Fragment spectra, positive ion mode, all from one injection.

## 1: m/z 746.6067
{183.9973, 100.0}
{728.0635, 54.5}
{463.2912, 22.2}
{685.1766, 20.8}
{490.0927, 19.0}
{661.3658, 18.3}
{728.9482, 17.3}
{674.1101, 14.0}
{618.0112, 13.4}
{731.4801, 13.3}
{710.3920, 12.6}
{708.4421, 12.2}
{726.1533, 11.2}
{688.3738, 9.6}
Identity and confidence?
Tentative composition C42H85NO7P+. This scan alone may not settle the call. Observed at 1432 s.

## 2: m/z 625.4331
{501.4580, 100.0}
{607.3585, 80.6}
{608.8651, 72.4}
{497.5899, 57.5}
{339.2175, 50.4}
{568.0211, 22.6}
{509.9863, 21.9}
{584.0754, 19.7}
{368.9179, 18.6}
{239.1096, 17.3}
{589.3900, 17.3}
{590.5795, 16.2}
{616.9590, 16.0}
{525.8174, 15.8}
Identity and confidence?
Tentative composition C34H62N2O6P+. This scan alone may not settle the call. Observed at 1437 s.

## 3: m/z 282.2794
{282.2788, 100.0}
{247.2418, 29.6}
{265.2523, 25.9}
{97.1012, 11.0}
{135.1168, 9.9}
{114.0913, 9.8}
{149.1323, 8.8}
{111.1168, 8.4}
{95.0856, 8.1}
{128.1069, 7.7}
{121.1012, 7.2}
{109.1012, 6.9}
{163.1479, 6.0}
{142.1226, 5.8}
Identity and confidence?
A weak lead: FA 18:1 amide, C18H35NO, [M+H]+. Confidence 0.61. Observed at 1446 s.
Peak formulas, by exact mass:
- 95.0856 C7H11+ (C11H25NO lost)
- 97.1012 C7H13+ (C11H23NO lost)
- 109.1012 C8H13+ (C10H23NO lost)
- 111.1168 C8H15+ (C10H21NO lost)
- 114.0913 C6H12NO+ (C12H24 lost)
- 121.1012 C9H13+ (C9H23NO lost)
- 128.1069 C7H14NO+ (C11H22 lost)
- 135.1168 C10H15+ (C8H21NO lost)
- 142.1226 C8H16NO+ (C10H20 lost)
- 149.1323 C11H17+ (C7H19NO lost)
- 247.2418 C18H31+ (H2O + NH3 lost)
- 265.2523 C18H33O+ (NH3 lost)
- 282.2788 C18H36NO+ precursor

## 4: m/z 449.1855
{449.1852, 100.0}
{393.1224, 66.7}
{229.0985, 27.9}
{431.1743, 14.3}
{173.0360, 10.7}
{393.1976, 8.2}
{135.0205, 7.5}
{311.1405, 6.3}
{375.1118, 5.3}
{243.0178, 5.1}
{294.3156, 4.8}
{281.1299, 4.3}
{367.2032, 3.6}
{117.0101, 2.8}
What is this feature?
Formula candidates: C20H35O7P2+ (score 0.87, explains 96%); C22H35Cl2O5+ (score 0.12, explains 96%). The first would be C20H34O7P2 as [M+H]+. Assuming C20H35O7P2+: assigned ions: 431.1743 C20H33O6P2+, 393.1976 C18H35O5P2+, 393.1224 C16H27O7P2+, 375.1118 C16H25O6P2+, 367.2032 C20H32O4P+, 311.1405 C16H24O4P+, 281.1299 C15H22O3P+, 243.0178 C6H13O6P2+, 229.0985 C11H18O3P+, 173.0360 C7H10O3P+, 135.0205 C4H8O3P+. Precursor loses H2O to 431.1743, C4H8 to 393.1224. Observed at 1449 s.

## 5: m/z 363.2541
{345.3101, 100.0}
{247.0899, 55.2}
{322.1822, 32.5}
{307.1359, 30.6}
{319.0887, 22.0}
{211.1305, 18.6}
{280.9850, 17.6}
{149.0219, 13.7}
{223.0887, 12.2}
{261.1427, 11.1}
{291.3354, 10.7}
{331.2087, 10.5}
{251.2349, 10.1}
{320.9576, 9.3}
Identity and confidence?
Tentative composition C22H35O4+. This scan alone may not settle the call. Observed at 1458 s.

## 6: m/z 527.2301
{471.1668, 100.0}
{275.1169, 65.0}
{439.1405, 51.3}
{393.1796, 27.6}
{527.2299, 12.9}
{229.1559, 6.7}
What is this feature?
Tentative composition C24H42NaO7P2+. Another ion of the same compound would help confirm this. Confidence 0.64. Observed at 1463 s.
Peak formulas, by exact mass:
- 229.1559 C14H22NaO+
- 439.1405 C19H30NaO6P2+ (C5H12O lost)
- 471.1668 C20H34NaO7P2+ (C4H8 lost)
- 527.2299 C24H42NaO7P2+ precursor

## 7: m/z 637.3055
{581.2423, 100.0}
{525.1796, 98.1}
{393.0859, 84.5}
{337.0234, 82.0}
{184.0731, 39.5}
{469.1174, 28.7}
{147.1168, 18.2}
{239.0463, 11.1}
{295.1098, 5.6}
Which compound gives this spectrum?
Precursor loses C4H8 to 581.2423. Low-mass fragments fit 147.1168 C11H15+. Observed at 1473 s.

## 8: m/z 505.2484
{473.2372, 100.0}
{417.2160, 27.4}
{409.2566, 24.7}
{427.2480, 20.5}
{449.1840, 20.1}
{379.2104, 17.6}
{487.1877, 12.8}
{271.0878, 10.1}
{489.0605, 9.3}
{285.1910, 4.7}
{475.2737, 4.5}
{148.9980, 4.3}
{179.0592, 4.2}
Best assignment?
Tentative composition C25H37N4O5S+. This scan alone may not settle the call. Confidence 0.72. Observed at 1475 s.
Peak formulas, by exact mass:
- 179.0592 C4H11N4O2S+
- 271.0878 C18H11N2O+
- 285.1910 C13H25N4O3+
- 379.2104 C19H29N3O5+•
- 409.2566 C21H35N3O5+•
- 417.2160 C18H33N4O5S+ (C7H4 lost)
- 449.1840 C21H29N4O5S+ (C4H8 lost)
Chance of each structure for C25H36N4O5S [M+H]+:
- 0.25 CCS(=O)(=O)Nc1ccc2c(c1)C(=O)N(C)CC(OC)C(C)CN(Cc1ccccn1)C(C)CO2
- 0.75 none of these

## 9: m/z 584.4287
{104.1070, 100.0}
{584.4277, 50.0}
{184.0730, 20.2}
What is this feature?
Formula candidates: C29H63NO8P+ (score 0.40, explains 100%); C36H58NO5+ (score 0.08, explains 100%). Low-mass fragments fit 104.1070 C5H14NO+. Observed at 1493 s.

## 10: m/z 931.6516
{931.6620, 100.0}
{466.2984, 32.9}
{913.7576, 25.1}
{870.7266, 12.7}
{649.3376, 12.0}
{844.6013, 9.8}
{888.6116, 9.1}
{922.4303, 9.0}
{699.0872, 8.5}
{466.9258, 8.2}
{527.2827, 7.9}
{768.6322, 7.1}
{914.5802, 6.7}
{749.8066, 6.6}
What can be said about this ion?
Tentative composition C46H97N2O12P2+. Another ion of the same compound would help confirm this. Observed at 1505 s.

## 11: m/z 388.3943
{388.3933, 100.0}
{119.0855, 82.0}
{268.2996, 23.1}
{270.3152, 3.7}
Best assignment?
C27H50N+; most likely C27H50N as [M]+. No structure assigned. Likely class: Benzene and substituted derivatives. Confidence 0.83. Observed at 1510 s.
Peak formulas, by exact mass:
- 119.0855 C9H11+
- 268.2996 C18H38N+ (C9H12 lost)
- 270.3152 C18H40N+ (C9H10 lost)
- 388.3933 C27H50N+ precursor
Chance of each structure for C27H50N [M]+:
- 0.46 (4-ethylphenyl)methyl-hexadecyl-dimethylazanium, CCCCCCCCCCCCCCCC[N+](C)(C)Cc1ccc(CC)cc1
- 0.54 none of these

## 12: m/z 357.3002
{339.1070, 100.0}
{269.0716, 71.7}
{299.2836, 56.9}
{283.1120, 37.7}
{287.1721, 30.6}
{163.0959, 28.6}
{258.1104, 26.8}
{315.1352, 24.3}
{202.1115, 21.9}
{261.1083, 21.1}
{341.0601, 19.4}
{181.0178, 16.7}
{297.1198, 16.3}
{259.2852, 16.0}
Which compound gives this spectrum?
The ion is C21H41O4+. This scan alone may not settle the call. Observed at 1513 s.

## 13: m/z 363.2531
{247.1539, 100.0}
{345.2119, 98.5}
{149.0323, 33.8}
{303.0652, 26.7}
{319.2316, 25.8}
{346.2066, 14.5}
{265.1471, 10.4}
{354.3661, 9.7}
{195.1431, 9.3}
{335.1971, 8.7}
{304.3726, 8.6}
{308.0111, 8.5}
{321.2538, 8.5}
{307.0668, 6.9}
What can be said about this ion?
Tentative composition C22H35O4+. Much of the strong signal is not assigned to this ion. Observed at 1518 s.

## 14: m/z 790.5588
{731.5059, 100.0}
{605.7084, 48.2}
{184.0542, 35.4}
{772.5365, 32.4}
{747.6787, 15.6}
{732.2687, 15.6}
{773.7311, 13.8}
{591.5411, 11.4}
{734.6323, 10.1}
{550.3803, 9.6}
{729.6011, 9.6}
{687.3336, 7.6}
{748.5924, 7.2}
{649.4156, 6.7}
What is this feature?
Tentative composition C42H81NO10P+. Observed at 1519 s.

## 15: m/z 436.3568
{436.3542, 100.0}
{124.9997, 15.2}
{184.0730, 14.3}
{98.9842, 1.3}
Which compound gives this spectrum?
C23H51NO4P+; most likely C23H50NO4P as [M+H]+. No structure assigned. Confidence 0.82. Observed at 1527 s.
Peak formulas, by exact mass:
- 98.9842 H4O4P+
- 124.9997 C2H6O4P+
- 184.0730 C5H15NO4P+
- 436.3542 C23H51NO4P+ precursor
Chance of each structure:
- 0.48 2-[hydroxy(octadecoxy)phosphoryl]oxyethyl-trimethylazanium, CCCCCCCCCCCCCCCCCCOP(=O)([O-])OCC[N+](C)(C)C as [M+H]+
- 0.05 CCCCCCCCCCCCCCCCC(C)OP(=O)(O)OCC[N+](C)(C)C as [M+H]+
- 0.47 none of these

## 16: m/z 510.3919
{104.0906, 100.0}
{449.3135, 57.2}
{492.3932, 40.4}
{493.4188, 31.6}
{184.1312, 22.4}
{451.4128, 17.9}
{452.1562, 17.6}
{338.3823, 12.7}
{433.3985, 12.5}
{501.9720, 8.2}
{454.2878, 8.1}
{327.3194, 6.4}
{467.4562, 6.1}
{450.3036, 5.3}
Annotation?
The ion is C26H57NO6P+. This scan alone may not settle the call. Observed at 1530 s.

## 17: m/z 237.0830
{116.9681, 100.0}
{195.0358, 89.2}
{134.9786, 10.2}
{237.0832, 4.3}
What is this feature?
Reads as calcium adduct ion (CaC8H21O3S+). Confidence 0.93. Observed at 1537 s.

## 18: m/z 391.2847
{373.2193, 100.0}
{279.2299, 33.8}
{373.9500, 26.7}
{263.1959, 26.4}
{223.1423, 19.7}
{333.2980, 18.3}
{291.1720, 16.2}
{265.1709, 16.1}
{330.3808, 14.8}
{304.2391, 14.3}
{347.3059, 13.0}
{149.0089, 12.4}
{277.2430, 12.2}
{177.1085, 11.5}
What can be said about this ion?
Tentative composition C24H39O4+. This scan alone may not settle the call. Observed at 1543 s.

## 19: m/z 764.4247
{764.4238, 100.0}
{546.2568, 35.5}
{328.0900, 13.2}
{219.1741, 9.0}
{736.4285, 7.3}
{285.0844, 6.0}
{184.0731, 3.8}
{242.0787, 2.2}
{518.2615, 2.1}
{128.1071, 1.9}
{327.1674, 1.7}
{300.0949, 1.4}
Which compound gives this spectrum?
Tentative composition C44H59N3NaO7+. Confidence 0.50. Observed at 1544 s.
Peak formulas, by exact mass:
- 128.1071 C7H14NO+
- 184.0731 C10H11NNaO+
- 219.1741 C15H23O+
- 242.0787 C12H13NNaO3+
- 285.0844 C13H14N2NaO4+
- 300.0949 C13H15N3NaO4+
- 327.1674 C17H24N2NaO3+
- 328.0900 C14H15N3NaO5+
- 518.2615 C28H37N3NaO5+
- 736.4285 C43H59N3NaO6+ (CO lost)
- 764.4238 C44H59N3NaO7+ precursor

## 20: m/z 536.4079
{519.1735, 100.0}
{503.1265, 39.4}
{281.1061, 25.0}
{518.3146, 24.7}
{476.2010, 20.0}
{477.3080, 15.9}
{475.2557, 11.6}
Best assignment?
The ion is C28H59NO6P+. This scan alone may not settle the call. Much of the strong signal is not assigned to this ion. Observed at 1547 s.

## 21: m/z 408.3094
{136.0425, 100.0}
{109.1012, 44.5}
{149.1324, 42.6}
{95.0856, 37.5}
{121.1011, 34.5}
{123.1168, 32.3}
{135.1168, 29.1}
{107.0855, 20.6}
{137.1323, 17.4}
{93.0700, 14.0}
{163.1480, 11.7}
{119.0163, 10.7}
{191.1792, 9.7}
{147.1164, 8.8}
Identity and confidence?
Low-mass fragments fit 163.1480 C12H19+, 149.1324 C11H17+, 147.1164 C11H15+, 137.1323 C10H17+, 135.1168 C10H15+, 123.1168 C9H15+, 121.1011 C9H13+, 109.1012 C8H13+, 107.0855 C8H11+, 95.0856 C7H11+, 93.0700 C7H9+. Observed at 1549 s.

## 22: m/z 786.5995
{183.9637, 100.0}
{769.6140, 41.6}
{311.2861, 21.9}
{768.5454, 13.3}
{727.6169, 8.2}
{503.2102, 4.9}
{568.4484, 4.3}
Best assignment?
Tentative composition C44H85NO8P+. Likely class: Glycerophospholipids. Confidence 0.84. Observed at 1551 s.
Peak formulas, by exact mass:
- 183.9637 C2H3NO7P+
- 568.4484 C33H63NO4P+

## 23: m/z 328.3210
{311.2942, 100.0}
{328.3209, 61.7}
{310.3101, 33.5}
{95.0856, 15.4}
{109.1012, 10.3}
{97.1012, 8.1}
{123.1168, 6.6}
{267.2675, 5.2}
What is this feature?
[M+H]+ of C20H41NO2; probably NAE 18:0, CCCCCCCCCCCCCCCCCC(=O)NCCO or a near isomer. Likely class: Organonitrogen compounds. Confidence 0.70. Observed at 1556 s.
Peak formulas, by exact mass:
- 95.0856 C7H11+
- 97.1012 C7H13+
- 109.1012 C8H13+
- 123.1168 C9H15+
- 267.2675 C18H35O+ (C2H7NO lost)
- 310.3101 C20H40NO+ (H2O lost)
- 311.2942 C20H39O2+ (NH3 lost)
- 328.3209 C20H42NO2+ precursor
Chance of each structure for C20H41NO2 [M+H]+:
- 0.70 NAE 18:0, CCCCCCCCCCCCCCCCCC(=O)NCCO
- 0.30 none of these

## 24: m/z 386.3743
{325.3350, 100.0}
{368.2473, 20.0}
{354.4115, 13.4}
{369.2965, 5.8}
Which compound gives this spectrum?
Formula candidates: C22H48N3O2+ (score 0.14, explains 36%). Observed at 1564 s.

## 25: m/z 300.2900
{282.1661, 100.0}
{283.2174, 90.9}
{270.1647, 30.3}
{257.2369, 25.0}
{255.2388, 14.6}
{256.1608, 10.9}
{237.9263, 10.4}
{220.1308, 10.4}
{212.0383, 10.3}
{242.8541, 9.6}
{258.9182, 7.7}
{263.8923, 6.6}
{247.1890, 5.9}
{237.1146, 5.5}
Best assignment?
Tentative composition C18H38NO2+. Much of the strong signal is not assigned to this ion. Observed at 1572 s.

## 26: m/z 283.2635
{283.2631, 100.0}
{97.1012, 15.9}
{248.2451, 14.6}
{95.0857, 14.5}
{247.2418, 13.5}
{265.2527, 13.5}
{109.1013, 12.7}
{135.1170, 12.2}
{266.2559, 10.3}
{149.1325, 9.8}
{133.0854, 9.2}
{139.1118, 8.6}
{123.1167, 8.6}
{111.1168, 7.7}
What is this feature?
C18H35O2+; most likely C18H34O2 as [M+H]+. No structure assigned. Confidence 0.74. Observed at 1572 s.
Peak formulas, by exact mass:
- 95.0857 C7H11+ (C11H24O2 lost)
- 97.1012 C7H13+ (C11H22O2 lost)
- 109.1013 C8H13+ (C10H22O2 lost)
- 111.1168 C8H15+ (C10H20O2 lost)
- 123.1167 C9H15+ (C9H20O2 lost)
- 135.1170 C10H15+ (C8H20O2 lost)
- 139.1118 C9H15O+ (C9H20O lost)
- 149.1325 C11H17+ (C7H18O2 lost)
- 247.2418 C18H31+ (2 H2O lost)
- 265.2527 C18H33O+ (H2O lost)
- 283.2631 C18H35O2+ precursor

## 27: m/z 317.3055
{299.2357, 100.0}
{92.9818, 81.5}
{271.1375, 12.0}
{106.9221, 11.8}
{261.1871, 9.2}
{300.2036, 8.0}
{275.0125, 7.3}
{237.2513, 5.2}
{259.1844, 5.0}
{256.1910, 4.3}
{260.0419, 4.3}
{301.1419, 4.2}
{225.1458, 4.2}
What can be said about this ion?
Tentative composition C19H41O3+. This scan alone may not settle the call. Much of the strong signal is not assigned to this ion. Observed at 1588 s.

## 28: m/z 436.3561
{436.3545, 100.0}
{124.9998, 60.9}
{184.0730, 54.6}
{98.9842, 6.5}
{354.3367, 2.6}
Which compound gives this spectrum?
C23H51NO4P+; most likely C23H50NO4P as [M+H]+. No structure assigned. Confidence 0.82. Observed at 1589 s.
Peak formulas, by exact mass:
- 98.9842 H4O4P+
- 124.9998 C2H6O4P+
- 184.0730 C5H15NO4P+
- 436.3545 C23H51NO4P+ precursor
Chance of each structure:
- 0.48 2-[hydroxy(octadecoxy)phosphoryl]oxyethyl-trimethylazanium, CCCCCCCCCCCCCCCCCCOP(=O)([O-])OCC[N+](C)(C)C as [M+H]+
- 0.05 CCCCCCCCCCCCCCCCC(C)OP(=O)(O)OCC[N+](C)(C)C as [M+H]+
- 0.47 none of these

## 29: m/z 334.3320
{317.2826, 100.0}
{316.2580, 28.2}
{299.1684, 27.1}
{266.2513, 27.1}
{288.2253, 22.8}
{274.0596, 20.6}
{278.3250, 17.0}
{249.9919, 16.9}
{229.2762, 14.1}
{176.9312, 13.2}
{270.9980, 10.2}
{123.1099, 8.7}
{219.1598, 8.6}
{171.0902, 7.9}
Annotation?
Tentative composition C19H44NO3+. This scan alone may not settle the call. Much of the strong signal is not assigned to this ion. Observed at 1593 s.

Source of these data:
Source: Homo sapiens
Acquired on: LTQ Orbitrap Velos
Preparation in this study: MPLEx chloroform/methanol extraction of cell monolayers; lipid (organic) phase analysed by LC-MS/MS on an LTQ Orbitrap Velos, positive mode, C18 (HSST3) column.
Sample: treatment: pandemic H1N1 influenza virus (Cal04); method: lipidomics LC-MS/MS, positive mode, C18 column, LTQ Orbitrap Velos; time: 12 h; extract: MPLEx chloroform/methanol, organic phase (lipids); material: cultured lung cells, lipid extract; strain: Calu-3
Project: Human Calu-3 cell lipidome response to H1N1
Keywords: omics, lipidomics, H7N9
Accession: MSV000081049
